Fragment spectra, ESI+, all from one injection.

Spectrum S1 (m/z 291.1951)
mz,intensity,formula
79.0548,7,C6H7+
81.0704,12,C6H9+
91.0545,7,C7H7+
95.0860,8,C7H11+ (C11H16O3 lost)
105.0702,13,C8H9+ (C10H18O3 lost)
107.0859,8,C8H11+ (C10H16O3 lost)
109.1017,5,C8H13+ (C10H14O3 lost)
117.0701,5,C9H9+ (C9H18O3 lost)
119.0858,22,C9H11+ (C9H16O3 lost)
121.1014,8,C9H13+ (C9H14O3 lost)
131.0856,8,C10H11+ (C8H16O3 lost)
133.1014,21,C10H13+ (C8H14O3 lost)
145.1012,13,C11H13+ (C7H14O3 lost)
147.1168,10,C11H15+ (C7H12O3 lost)
159.1168,7,C12H15+ (C6H12O3 lost)
161.1325,9,C12H17+ (C6H10O3 lost)
171.1167,6,C13H15+ (C5H12O3 lost)
227.1795,5,C17H23+ (CH2O2 + H2O lost)
245.1897,12,C17H25O+ (CH2O2 lost)
255.1745,7,C18H23O+ (2 H2O lost)
273.1842,32,
291.1953,100,C18H27O3+ precursor
-> Composition C18H27O3+; not identified further. (p = 1.00). tR 674 s.

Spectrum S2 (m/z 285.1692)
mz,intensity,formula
81.0704,37,C6H9+
93.0705,25,C7H9+ (C8H16O5 lost)
95.0859,40,C7H11+ (C8H14O5 lost)
109.1016,37,C8H13+ (C7H12O5 lost)
116.9720,27,
119.0858,25,C9H11+ (C6H14O5 lost)
133.1013,24,C10H13+ (C5H12O5 lost)
147.1169,68,C11H15+ (C4H10O5 lost)
165.1271,42,C11H17O+ (C4H8O4 lost)
171.1165,23,C13H15+ (C2H10O5 lost)
173.1324,31,C13H17+ (C2H8O5 lost)
175.1116,41,C12H15O+ (C3H10O4 lost)
189.1273,30,C13H17O+ (C2H8O4 lost)
193.1224,82,C12H17O2+ (C3H8O3 lost)
211.1477,23,
217.1223,38,C14H17O2+ (CH8O3 lost)
217.7742,25,
233.8996,100,
235.1327,46,C14H19O3+ (CH6O2 lost)
238.8787,38,
261.8951,81,
267.2104,49,
-> Ion formula probably C15H25O5+. (p = 0.61). tR 681 s.

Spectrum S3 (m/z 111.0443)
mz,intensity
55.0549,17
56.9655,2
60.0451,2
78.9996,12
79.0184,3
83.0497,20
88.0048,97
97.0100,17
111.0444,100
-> Composition C6H7O2+; not identified further. Possibly formed in the source. tR 661 s.

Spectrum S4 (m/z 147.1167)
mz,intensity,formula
51.0263,2,
65.9183,2,
71.0497,3,
80.8999,2,
85.0290,5,
91.0547,6,C7H7+ (C4H8 lost)
97.0443,2,
105.0703,39,C8H9+ (C3H6 lost)
105.9541,4,
119.0858,44,C9H11+ (C2H4 lost)
123.9647,29,
124.0152,7,
129.9661,2,
147.1168,100,C11H15+ precursor
-> Ion formula probably C11H15+. (p = 0.89). tR 664 s.

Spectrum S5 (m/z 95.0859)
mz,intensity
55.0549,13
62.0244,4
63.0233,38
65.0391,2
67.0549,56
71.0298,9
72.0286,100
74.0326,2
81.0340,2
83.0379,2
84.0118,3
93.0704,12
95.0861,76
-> Ion formula probably C7H11+. A better scan would help confirm this. tR 664 s.

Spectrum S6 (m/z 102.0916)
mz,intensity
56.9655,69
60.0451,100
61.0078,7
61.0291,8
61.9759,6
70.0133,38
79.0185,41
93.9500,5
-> Ion formula probably C5H12NO+. Another ion of the same compound would help confirm this. Some main peaks are unassigned, so the spectrum may be mixed. tR 667 s.

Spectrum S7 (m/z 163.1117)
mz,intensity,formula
57.0706,5,C4H9+ (C7H6O lost)
84.0813,3,
89.0601,3,
106.0655,11,
107.0495,100,C7H7O+ (C4H8 lost)
107.0859,5,C8H11+ (C3H4O lost)
120.0808,3,
121.1013,2,
130.0654,15,
132.0809,40,
135.0805,78,C9H11O+ (C2H4 lost)
139.9822,2,
140.0299,12,
163.1116,64,C11H15O+ precursor
-> Ion formula probably C11H15O+. (p = 0.82). tR 678 s.

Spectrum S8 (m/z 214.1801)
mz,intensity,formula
67.0549,12,C5H7+ (C7H17NO2 lost)
69.0705,15,C5H9+ (C7H15NO2 lost)
81.0704,31,C6H9+ (C6H15NO2 lost)
83.0862,16,C6H11+ (C6H13NO2 lost)
85.0654,12,C5H9O+ (C7H15NO lost)
95.0860,88,C7H11+ (C5H13NO2 lost)
105.9351,13,
109.1016,16,C8H13+ (C4H11NO2 lost)
113.9642,11,
119.0858,11,C9H11+ (C3H13NO2 lost)
128.9510,100,
131.9300,17,
133.1013,13,C10H13+ (C2H11NO2 lost)
137.1326,14,C10H17+ (C2H7NO2 lost)
146.9612,38,
149.9405,16,
149.9613,20,
161.1324,48,C12H17+ (2 H2O + NH3 lost)
169.9776,12,
172.9772,29,
179.1430,29,C12H19O+ (H2O + NH3 lost)
197.1538,15,C12H21O2+ (NH3 lost)
-> Composition C12H24NO2+; not identified further. (p = 1.00). tR 673 s.

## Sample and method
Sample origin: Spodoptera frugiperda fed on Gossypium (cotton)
Acquired on: Q Exactive
Preparation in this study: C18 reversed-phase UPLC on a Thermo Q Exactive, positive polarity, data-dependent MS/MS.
Material: larval faeces
Method: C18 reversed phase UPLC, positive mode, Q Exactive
Project: Massive Cotton pos gutcontent faeces
